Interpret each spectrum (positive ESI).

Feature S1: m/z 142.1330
57.043 999 C2H5N2+ loss of C5H11N
55.028 637 C2H3N2+ loss of C5H13N
69.069 237 C5H9+ loss of C2H7N3
63.997 218
53.037 214
70.063 212
56.048 209 C3H6N+ loss of C4H10N2
72.939 205
65.923 180
87.096 152
-> Ion formula probably C7H16N3+. Confidence 0.68. Retention time: 32 s.

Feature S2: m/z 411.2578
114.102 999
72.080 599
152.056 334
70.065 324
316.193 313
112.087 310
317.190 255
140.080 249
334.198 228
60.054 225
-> Fragments with one fitting formula: 72.080 C4H10N+, 70.065 C4H8N+. Possible markers: 70.065 (proline immonium). Retention time: 45 s.

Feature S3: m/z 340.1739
105.070 999 C8H9+
119.087 971
159.117 869 C12H15+ loss of C5H11NO6
187.112 751 C13H15O+ loss of C4H11NO5
121.100 566 C9H13+
145.102 534 C11H13+ loss of C6H13NO6
131.085 480 C10H11+
119.052 468
69.001 429
121.064 425 C8H9O+
-> Ion formula probably C17H26NO6+. A better scan would help confirm this. Confidence 0.80. Retention time: 55 s.

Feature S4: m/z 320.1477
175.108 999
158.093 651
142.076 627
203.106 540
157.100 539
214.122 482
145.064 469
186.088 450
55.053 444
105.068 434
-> Fragments with one fitting formula: 55.053 C4H7+. Retention time: 59 s.

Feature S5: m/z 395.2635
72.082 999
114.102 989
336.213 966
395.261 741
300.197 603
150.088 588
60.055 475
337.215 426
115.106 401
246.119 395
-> Fragments with one fitting formula: 72.082 C4H10N+. Tentative formulas, best first: C20H35N4O4+ 0.14. Retention time: 63 s.

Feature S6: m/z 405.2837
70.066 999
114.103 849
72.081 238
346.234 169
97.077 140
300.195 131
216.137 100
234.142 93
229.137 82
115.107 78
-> Fragments with one fitting formula: 72.081 C4H10N+, 70.066 C4H8N+. Possible markers: 70.066 (proline immonium). Retention time: 70 s.

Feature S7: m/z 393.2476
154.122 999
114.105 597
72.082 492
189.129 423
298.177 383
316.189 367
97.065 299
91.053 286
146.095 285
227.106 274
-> Fragments with one fitting formula: 72.082 C4H10N+. Tentative formulas, best first: C20H33N4O4+ 0.32. Retention time: 76 s.

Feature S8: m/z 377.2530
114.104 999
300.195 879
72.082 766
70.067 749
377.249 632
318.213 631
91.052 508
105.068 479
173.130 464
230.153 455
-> No confident match or formula. Retention time: 76 s.

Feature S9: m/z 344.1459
95.082 999
81.067 580
120.084 541
133.101 516 C10H13+
93.072 447
344.141 389
121.060 380
136.056 367
106.064 358
173.066 350
-> Likely formula C17H23NO5 ([M+Na]+, ion C17H23NNaO5+). This ion alone may not settle the call. Confidence 0.74. Retention time: 85 s.

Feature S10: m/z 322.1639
93.071 999 C7H9+
119.086 731 C9H11+
163.075 636 C10H11O2+ loss of C7H13NO3
187.110 632 C13H15O+ loss of C4H9NO4
107.085 625 C8H11+
133.101 597 C10H13+ loss of C7H11NO5
147.079 572 C10H11O+ loss of C7H13NO4
105.069 572 C8H9+
91.053 506 C7H7+
229.121 440 C15H17O2+ loss of C2H7NO3
-> Likely formula C17H23NO5 ([M+H]+, ion C17H24NO5+). Confidence 0.79. Retention time: 85 s.

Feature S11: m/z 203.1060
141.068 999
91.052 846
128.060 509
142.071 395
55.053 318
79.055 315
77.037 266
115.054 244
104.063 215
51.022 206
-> Ion formula probably C13H15O2+. Some main peaks are unassigned, so the spectrum may be mixed. Retention time: 87 s.

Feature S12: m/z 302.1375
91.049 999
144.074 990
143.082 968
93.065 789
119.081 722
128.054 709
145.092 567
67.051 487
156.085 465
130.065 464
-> Fragments with one fitting formula: 130.065 C9H8N+, 119.081 C4H11N2O2+. Possible markers: 130.065 (indole methylene). Retention time: 91 s.

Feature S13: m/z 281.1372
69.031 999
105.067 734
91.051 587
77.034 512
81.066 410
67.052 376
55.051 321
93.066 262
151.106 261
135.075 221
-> Ion formula probably C15H21O5+. Some main peaks are unassigned, so the spectrum may be mixed. Retention time: 95 s.

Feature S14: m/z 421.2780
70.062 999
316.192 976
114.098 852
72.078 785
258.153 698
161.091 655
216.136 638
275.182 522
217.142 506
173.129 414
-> Fragments with one fitting formula: 161.091 C6H13N2O3+. Retention time: 95 s.

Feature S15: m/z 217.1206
91.053 999 C7H7+ loss of C5H11NaO2
105.069 699 C8H9+ loss of C4H9NaO2
77.037 477
129.066 379
79.054 345 C6H7+ loss of C6H11NaO2
93.072 324
119.086 291 C9H11+ loss of C3H7NaO2
117.071 283 C9H9+ loss of C3H9NaO2
142.076 281
141.068 236
-> Likely formula C12H18O2 ([M+Na]+, ion C12H18NaO2+). Confidence 0.88. Retention time: 99 s.

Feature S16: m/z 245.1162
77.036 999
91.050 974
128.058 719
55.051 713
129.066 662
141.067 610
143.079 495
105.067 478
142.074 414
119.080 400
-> Ion formula probably C15H17O3+. Some main peaks are unassigned, so the spectrum may be mixed. Retention time: 106 s.

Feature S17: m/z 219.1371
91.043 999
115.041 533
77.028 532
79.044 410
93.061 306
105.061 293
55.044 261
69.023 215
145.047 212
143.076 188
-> No confident match or formula. Retention time: 111 s.

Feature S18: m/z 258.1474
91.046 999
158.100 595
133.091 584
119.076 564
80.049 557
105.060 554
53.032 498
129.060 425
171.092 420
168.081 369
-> Ion formula probably C16H20NO2+. Some main peaks are unassigned, so the spectrum may be mixed. Retention time: 120 s.

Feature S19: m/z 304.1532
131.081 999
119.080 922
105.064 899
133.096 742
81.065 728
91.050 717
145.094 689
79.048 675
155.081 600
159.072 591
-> Ion formula probably C17H22NO4+. This ion alone may not settle the call. Some main peaks are unassigned, so the spectrum may be mixed. Retention time: 123 s.

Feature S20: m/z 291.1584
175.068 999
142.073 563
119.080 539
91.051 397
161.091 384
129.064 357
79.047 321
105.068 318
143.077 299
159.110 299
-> Fragments with one fitting formula: 119.080 C4H11N2O2+. Retention time: 123 s.

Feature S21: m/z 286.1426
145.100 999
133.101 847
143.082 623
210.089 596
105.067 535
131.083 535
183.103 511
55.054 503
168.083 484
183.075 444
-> Ion formula probably C17H20NO3+. Some main peaks are unassigned, so the spectrum may be mixed. Retention time: 125 s.

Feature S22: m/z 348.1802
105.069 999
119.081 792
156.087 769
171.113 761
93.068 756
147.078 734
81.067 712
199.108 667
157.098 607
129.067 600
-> Ion formula probably C19H26NO5+. This spectrum alone may not be enough to confirm it. Some main peaks are unassigned, so the spectrum may be mixed. Retention time: 127 s.

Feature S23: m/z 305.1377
119.086 999 C9H11+ loss of C8H10O5
105.070 686 C8H9+
91.053 676
143.086 619 C11H11+ loss of C6H10O5
79.052 614
159.114 602
55.017 495 C3H3O+
129.069 494 C10H9+ loss of C7H12O5
133.100 484 C10H13+ loss of C7H8O5
149.057 465
-> Ion formula probably C17H21O5+. Confidence 0.81. Retention time: 132 s.

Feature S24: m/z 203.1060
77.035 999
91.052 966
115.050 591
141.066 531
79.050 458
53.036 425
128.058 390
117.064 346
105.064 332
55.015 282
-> No confident match or formula. Retention time: 136 s.

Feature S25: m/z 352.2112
85.017 999
91.007 835
57.029 697
147.065 686 C6H11O4+
105.019 664 C3H5O4+
189.070 603 C15H9+ loss of C4H21NO5
171.064 579 C8H11O4+ loss of C11H19NO
119.036 552
145.050 539 C6H9O4+
122.045 420 C3H8NO4+
-> Ion formula probably C19H30NO5+. Confidence 0.66. Retention time: 151 s.

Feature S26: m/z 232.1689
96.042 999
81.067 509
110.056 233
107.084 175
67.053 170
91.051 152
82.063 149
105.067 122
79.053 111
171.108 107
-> Ion formula probably C15H22NO+. Some main peaks are unassigned, so the spectrum may be mixed. Retention time: 166 s.

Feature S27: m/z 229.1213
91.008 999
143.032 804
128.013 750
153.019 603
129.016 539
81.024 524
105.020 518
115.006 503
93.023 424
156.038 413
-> Ion formula probably C15H17O2+. A better scan would help confirm this. Some main peaks are unassigned, so the spectrum may be mixed. Retention time: 173 s.

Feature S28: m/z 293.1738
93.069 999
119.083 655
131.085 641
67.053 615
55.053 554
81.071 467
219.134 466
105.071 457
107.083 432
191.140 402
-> Likely formula C17H24O4 ([M+H]+, ion C17H25O4+). Some main peaks are unassigned, so the spectrum may be mixed. Retention time: 175 s.

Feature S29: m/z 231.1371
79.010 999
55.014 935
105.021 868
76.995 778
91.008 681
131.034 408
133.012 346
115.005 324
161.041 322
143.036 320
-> Ion formula probably C15H19O2+. This spectrum alone may not be enough to confirm it. Some main peaks are unassigned, so the spectrum may be mixed. Retention time: 182 s.

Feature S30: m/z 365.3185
81.069 999 C6H9+
136.075 393
55.053 358 C4H7+
183.117 335 C14H15+ loss of C13H26
67.053 294 C5H7+
69.069 283 C5H9+
57.068 256
83.084 227 C6H11+
157.099 225
91.053 180 C7H7+
-> Likely formula C27H44O2 ([M+H-2H2O]+, ion C27H41+). Likely class: Steroids and steroid derivatives. Confidence 0.79. Retention time: 190 s.

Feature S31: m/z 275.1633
91.052 999
117.070 684 C9H9+ loss of C8H14O3
129.069 337 C10H9+ loss of C7H14O3
77.036 316
115.052 313
141.069 308 C11H9+ loss of C6H14O3
105.068 290 C8H9+ loss of C9H14O3
128.062 285
153.068 272
131.085 260 C10H11+ loss of C7H12O3
-> Ion formula probably C17H23O3+. Confidence 0.65. Retention time: 191 s.

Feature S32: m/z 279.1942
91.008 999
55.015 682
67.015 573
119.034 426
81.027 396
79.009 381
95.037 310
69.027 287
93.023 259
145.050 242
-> Ion formula C17H27O3+; adduct and structure open. A better scan would help confirm this. Some main peaks are unassigned, so the spectrum may be mixed. Retention time: 215 s.

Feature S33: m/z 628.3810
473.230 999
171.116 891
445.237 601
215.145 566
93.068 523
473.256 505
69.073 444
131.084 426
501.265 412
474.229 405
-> Unknown. Retention time: 217 s.

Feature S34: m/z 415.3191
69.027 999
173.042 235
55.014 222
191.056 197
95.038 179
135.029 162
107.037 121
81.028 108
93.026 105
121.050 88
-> Ion formula C27H43O3+; adduct and structure open. A better scan would help confirm this. Some main peaks are unassigned, so the spectrum may be mixed. Retention time: 218 s.

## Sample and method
Source given for the study: Marine sponges, algae and tunicates
Study design: The study prioritised one sponge extract containing a new alkaloid family.
Sample: method: UPLC-QTOF MS/MS, Agilent 6545; extract: n-BuOH partition of EtOH extract; material: marine sponge n-BuOH extract
Project: Marine Specimens Lab
